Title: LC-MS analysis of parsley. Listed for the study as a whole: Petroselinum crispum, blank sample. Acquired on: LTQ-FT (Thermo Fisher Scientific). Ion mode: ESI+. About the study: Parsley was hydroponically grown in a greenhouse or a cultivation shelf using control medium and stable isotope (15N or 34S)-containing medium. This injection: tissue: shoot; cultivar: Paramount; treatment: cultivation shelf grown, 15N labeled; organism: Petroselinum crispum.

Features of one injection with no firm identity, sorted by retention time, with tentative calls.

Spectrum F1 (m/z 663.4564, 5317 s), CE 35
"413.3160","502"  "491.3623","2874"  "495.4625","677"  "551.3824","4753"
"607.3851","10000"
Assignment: Formula candidates: C37H63N2O8+ (63% of fragment height). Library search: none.

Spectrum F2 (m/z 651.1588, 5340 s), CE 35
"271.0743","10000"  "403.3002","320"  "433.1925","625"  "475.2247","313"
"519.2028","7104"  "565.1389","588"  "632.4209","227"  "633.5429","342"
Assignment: Formula candidates: C32H33ClNaO11+ (84% of fragment height). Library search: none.

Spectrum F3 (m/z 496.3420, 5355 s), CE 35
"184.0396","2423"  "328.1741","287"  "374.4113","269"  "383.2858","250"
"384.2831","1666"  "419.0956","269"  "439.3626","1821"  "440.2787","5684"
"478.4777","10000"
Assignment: Best ion formula, uncertain: C24H51NO7P+. This scan alone may not settle the call. Some main peaks are unassigned, so the spectrum may be mixed.
